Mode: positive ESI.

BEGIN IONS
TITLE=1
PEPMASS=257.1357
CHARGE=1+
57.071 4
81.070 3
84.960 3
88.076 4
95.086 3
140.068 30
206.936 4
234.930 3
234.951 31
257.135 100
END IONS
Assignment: Best ion formula, uncertain: C11H22NaO5+. This ion alone may not settle the call. Retention time: 202 s.

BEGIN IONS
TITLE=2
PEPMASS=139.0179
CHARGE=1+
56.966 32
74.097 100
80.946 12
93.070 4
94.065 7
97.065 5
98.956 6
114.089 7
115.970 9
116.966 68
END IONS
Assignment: No confident match or formula. Retention time: 200 s.

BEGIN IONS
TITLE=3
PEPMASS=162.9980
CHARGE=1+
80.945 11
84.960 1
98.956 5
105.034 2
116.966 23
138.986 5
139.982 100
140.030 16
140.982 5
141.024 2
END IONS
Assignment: Likely inorganic or metal-containing ion. Retention time: 209 s.

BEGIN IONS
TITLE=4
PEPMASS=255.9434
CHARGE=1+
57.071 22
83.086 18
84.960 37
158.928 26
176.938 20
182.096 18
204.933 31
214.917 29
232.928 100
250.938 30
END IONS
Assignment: Unknown. Retention time: 209 s.

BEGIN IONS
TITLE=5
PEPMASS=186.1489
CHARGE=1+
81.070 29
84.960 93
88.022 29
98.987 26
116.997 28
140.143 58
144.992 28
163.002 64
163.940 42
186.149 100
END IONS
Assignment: C10H20NO2+; most likely C10H19NO2 as [M+H]+. No structure assigned. Some main peaks are unassigned, so the spectrum may be mixed. Retention time: 210 s.

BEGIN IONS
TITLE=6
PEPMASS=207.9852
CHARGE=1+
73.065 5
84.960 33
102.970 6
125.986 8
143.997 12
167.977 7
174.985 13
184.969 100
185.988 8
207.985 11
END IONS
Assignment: Likely inorganic or metal-containing ion. Retention time: 201 s.

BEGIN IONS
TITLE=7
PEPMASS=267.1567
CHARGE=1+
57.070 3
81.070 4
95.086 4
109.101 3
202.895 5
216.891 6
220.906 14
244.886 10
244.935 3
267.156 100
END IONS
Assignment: Best ion formula, uncertain: C13H24NaO4+. Possibly formed in the source. Retention time: 197 s.

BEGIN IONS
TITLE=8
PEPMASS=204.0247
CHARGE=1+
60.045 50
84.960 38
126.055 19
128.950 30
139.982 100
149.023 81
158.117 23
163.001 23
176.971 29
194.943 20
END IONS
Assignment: Unassigned. Retention time: 196 s.

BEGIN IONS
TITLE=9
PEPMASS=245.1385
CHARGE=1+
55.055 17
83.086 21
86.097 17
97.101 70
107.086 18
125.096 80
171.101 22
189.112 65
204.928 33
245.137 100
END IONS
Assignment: Losses from the precursor: C6H10O5 to 83.086. Fragments with one fitting formula: 125.096 C8H13O+, 107.086 C8H11+, 97.101 C7H13+, 86.097 C5H12N+, 83.086 C6H11+, 55.055 C4H7+. Retention time: 202 s.

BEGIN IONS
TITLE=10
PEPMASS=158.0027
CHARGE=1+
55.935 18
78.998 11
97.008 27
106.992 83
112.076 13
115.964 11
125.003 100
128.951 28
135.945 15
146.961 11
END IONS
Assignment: Unknown. Retention time: 209 s.

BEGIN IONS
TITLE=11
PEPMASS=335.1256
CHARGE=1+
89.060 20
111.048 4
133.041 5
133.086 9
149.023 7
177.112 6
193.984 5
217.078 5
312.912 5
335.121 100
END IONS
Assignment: Fragments with one fitting formula: 133.086 C6H13O3+, 89.060 C4H9O2+. Retention time: 206 s.

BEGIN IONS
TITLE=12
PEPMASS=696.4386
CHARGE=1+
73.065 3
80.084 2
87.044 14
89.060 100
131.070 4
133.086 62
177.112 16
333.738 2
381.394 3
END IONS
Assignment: Likely HO-PEG15-OH, OCCOCCOCCOCCOCCOCCOCCOCCOCCOCCOCCOCCOCCOCCOCCO (C30H62O16, [M+NH4]+). Class: Organooxygen compounds. Retention time: 208 s.
Candidates for C30H62O16 [M+NH4]+, with the chance of each: HO-PEG15-OH, OCCOCCOCCOCCOCCOCCOCCOCCOCCOCCOCCOCCOCCOCCOCCO 0.89 | something else 0.11
Peak assignments: 87.044 = C4H7O2+ | 89.060 = C4H9O2+ | 133.086 = C6H13O3+ | 177.112 = C8H17O4+

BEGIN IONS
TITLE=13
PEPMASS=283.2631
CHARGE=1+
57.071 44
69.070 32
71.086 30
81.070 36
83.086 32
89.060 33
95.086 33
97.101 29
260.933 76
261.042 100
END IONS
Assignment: Ion formula C18H35O2+; adduct and structure open. Class: Fatty Acyls. Retention time: 208 s.
Peak assignments: 57.071 = C4H9+ | 69.070 = C5H9+ | 71.086 = C5H11+ | 81.070 = C6H9+ | 83.086 = C6H11+ | 95.086 = C7H11+ | 97.101 = C7H13+

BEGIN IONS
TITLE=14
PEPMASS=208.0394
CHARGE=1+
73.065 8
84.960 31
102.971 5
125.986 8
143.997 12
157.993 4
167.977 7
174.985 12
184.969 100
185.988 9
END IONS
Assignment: Probably not a sample metabolite as such: calcium adduct ion, CaC7H10N3O2+. Retention time: 196 s.

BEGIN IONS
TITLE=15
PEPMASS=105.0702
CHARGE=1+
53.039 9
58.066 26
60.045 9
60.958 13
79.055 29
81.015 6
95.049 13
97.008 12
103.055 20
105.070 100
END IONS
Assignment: Fragments with one fitting formula: 103.055 C8H7+, 79.055 C6H7+. Retention time: 195 s.

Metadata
Instrument: Q Exactive
Run type: standard
Method: C18 positive ESI Q Exactive Plus
Dataset: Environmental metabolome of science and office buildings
